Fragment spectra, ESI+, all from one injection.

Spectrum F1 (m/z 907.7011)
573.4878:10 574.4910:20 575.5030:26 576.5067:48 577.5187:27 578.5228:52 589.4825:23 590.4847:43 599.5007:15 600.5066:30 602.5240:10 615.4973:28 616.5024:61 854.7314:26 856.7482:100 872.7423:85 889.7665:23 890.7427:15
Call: Ion formula C55H96NaO8+; adduct and structure open. This ion alone may not settle the call. Eluted at 546 s.

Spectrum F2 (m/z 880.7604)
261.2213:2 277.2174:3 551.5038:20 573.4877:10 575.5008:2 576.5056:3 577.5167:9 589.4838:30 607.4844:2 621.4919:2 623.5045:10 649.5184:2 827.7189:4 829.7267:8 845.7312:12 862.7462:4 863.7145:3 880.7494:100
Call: Ion formula C53H102NO8+; adduct and structure open. Eluted at 550 s.

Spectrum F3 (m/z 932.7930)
88.1129:3 293.2100:8[C18H29O3+] 577.5164:11[C37H69O4+] 599.5022:5[C39H67O4+] 603.5331:15[C39H71O4+] 605.5457:22 615.4965:20[C39H67O5+] 621.4830:3 631.4916:26[C39H67O6+] 633.5064:24[C39H69O6+] 641.5101:6 659.5214:19[C41H71O6+] 879.7435:7[C57H99O6+ (loss of 2 H2O + NH3)] 881.7601:18 897.7539:24[C57H101O7+ (loss of H2O + NH3)] 914.7787:6[C57H104NO7+ (loss of H2O)] 915.7596:13[C57H103O8+ (loss of NH3)] 932.7932:100[C57H106NO8+ precursor]
Call: Ion formula probably C57H106NO8+. Eluted at 557 s.

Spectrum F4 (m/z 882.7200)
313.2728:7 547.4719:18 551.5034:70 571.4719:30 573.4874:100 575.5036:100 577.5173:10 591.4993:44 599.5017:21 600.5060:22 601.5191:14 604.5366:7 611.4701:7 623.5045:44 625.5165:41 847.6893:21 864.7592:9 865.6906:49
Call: Precursor loses NH3 to 865.6906. Formula: undetermined. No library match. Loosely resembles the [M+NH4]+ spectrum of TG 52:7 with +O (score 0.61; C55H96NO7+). Eluted at 558 s.

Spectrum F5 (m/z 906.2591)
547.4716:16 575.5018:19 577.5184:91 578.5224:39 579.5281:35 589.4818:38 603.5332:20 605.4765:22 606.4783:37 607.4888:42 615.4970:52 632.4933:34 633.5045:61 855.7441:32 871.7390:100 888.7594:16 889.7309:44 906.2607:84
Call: Reads as siloxane background ion. A better scan would help confirm this. Eluted at 560 s.

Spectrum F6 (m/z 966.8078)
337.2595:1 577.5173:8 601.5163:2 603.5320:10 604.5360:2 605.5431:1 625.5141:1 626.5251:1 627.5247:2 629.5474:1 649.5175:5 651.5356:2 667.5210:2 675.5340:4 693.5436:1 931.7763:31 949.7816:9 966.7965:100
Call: Precursor loses NH3 to 949.7816. Formula: undetermined. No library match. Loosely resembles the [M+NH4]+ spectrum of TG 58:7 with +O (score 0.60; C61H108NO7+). Eluted at 561 s.

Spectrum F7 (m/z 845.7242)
277.2167:14[C18H29O2+] 549.4862:5[C35H65O4+] 551.5040:20[C35H67O4+] 563.4731:2 577.5178:2 589.4830:62[C37H65O5+] 591.4957:6[C37H67O5+] 758.5752:2 845.7215:100[C53H97O7+ precursor]
Call: Ion formula probably C53H97O7+. Eluted at 563 s.

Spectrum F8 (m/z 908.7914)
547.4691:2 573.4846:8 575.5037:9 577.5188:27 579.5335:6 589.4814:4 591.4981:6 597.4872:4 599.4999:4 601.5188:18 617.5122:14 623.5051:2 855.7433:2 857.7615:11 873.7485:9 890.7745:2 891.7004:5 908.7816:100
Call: Formula: undetermined. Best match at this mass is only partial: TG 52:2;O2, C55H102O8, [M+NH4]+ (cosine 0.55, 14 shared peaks). Eluted at 563 s.

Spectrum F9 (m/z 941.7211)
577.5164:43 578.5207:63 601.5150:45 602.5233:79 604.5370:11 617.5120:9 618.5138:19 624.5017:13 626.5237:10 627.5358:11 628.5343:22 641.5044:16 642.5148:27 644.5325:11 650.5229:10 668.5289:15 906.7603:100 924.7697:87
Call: Ion formula probably C59H98NaO7+. This ion alone may not settle the call. Eluted at 564 s.

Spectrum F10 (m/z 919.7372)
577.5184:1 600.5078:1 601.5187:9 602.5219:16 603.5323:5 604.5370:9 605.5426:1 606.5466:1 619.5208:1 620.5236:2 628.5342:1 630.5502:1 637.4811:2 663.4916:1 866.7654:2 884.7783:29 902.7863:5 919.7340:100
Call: Ion formula C57H100NaO7+; adduct and structure open. This ion alone may not settle the call. Eluted at 567 s.

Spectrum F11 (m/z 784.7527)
184.0721:6 262.2529:2[C18H32N+] 264.2684:25[C18H34N+] 280.2635:1[C18H34NO+] 502.4986:18[C34H64NO+] 528.5134:2[C36H66NO+] 530.5285:2[C36H68NO+] 782.2482:1 784.7556:100[C52H98NO3+ precursor]
Call: Ion formula probably C52H98NO3+. This ion alone may not settle the call. Eluted at 577 s.

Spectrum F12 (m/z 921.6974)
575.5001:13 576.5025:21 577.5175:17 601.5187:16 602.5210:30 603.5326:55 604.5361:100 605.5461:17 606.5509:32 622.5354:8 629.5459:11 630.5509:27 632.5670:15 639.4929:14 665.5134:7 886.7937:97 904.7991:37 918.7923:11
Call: Ion formula C59H94NaO6+; adduct and structure open. This ion alone may not settle the call. Eluted at 579 s.

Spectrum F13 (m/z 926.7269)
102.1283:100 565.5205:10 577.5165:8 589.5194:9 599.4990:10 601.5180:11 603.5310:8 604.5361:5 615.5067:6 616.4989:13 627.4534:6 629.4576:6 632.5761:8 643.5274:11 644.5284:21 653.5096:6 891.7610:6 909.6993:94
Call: Precursor loses NH3 to 909.6993. By mass alone: 102.1283 C6H16N+. Formula: undetermined. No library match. Eluted at 583 s.

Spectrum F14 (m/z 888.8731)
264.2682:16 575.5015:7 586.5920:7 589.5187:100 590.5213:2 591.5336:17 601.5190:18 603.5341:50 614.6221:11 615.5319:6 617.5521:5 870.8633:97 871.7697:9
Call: Ion formula probably C58H114NO4+. Eluted at 626 s.

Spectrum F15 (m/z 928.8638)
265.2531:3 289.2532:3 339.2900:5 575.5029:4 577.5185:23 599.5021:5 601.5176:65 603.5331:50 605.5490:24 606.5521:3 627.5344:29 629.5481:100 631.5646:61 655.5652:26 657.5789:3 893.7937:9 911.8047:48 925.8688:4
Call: Formula: undetermined. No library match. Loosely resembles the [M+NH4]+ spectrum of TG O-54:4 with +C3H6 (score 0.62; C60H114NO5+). Eluted at 642 s.

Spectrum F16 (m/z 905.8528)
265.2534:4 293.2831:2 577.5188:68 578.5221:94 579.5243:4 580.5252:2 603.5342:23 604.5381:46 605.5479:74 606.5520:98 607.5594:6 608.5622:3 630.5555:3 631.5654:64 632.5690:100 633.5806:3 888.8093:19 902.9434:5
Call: Ion formula probably C58H113O6+. Eluted at 644 s.

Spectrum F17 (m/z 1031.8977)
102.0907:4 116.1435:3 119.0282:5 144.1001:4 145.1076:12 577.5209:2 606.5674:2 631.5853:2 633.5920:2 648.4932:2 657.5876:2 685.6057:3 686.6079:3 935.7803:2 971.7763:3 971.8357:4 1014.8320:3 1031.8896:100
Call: By mass alone: 145.1076 C5H13N4O+, 116.1435 C7H18N+. Formula: undetermined. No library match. Eluted at 650 s.

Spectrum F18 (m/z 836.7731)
537.5222:26[C35H69O3+] 551.5014:12[C35H67O4+] 563.5386:100[C37H71O3+] 577.5126:6 819.7785:12
Call: Ion C52H102NO6+, likely [M+NH4]+ of C52H98O6; structure open. Eluted at 653 s.

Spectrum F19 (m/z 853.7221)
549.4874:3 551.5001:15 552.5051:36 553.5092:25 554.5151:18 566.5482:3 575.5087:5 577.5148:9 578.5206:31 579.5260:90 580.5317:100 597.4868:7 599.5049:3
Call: Ion formula C53H98NaO6+; adduct and structure open. This ion alone may not settle the call. Eluted at 672 s.

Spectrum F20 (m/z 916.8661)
59.0631:5 565.5542:24[C37H73O3+] 575.5023:4 589.5219:7[C38H69O4+] 591.5687:7[C39H75O3+] 593.5847:48[C39H77O3+] 601.5197:30 603.5327:21[C39H71O4+] 615.5701:23[C41H75O3+] 617.5743:100[C40H75NO3+•] 619.6012:97[C41H79O3+] 621.6168:9[C41H81O3+] 629.5497:11 631.5618:8 643.6024:49[C43H79O3+] 645.6175:6[C43H81O3+] 881.7637:3 899.8383:47[C59H111O5+ (loss of NH3)]
Call: Ion formula probably C59H114NO5+. Eluted at 675 s.

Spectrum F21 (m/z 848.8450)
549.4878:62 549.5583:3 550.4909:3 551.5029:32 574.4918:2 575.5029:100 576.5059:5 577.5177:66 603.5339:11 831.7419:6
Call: Ion formula probably C55H110NO4+. This ion alone may not settle the call. Much of the strong signal is not assigned to this ion. Eluted at 686 s.

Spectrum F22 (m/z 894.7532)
264.2688:2 549.4874:6[C35H65O4+] 551.5022:5[C35H67O4+] 565.5542:6[C37H73O3+] 573.4868:4 575.5051:4[C37H67O4+] 579.5340:13[C37H71O4+] 593.5878:94[C39H77O3+] 597.4898:3 607.5610:10 621.4915:3 621.6193:100[C41H81O3+] 623.4979:3 877.7350:4 877.8598:19 894.7518:32[C57H100NO6+ precursor]
Call: Ion formula probably C57H100NO6+. Eluted at 697 s.

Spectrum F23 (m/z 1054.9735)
573.4864:8 575.5029:1 599.5016:1[C39H67O4+] 601.5186:6[C39H69O4+] 731.6831:1 755.6892:8[C50H91O4+] 757.7022:16[C50H93O4+] 759.7307:1 781.7064:2[C52H93O4+] 783.7220:11[C52H95O4+] 881.7541:1 1019.9341:1 1037.9495:5[C68H125O6+ (loss of NH3)] 1054.9724:100[C68H128NO6+ precursor]
Call: Ion formula probably C68H128NO6+. Eluted at 705 s.

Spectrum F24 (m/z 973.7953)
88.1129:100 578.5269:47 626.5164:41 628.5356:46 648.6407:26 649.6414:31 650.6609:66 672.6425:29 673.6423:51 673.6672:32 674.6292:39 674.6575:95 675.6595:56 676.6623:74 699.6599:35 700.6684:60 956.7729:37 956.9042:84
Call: Precursor loses NH3 to 956.7729. By mass alone: 88.1129 C5H14N+. Formula: undetermined. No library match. Eluted at 709 s.

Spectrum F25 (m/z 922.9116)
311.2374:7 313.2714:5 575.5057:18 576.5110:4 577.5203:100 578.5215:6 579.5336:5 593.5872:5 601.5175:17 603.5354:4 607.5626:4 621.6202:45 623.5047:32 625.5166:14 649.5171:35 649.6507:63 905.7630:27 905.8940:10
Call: Ion formula probably C59H120NO5+. Eluted at 719 s.

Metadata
Source: Mus musculus
Medium: high fat diet for 10 weeks
Method: QTOF positive mode
Genotype: wild type
Material: liver
Dataset: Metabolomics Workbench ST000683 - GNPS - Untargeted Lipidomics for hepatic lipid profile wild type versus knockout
Keywords: Metabolomics Workbench, ST000683, MS analysis
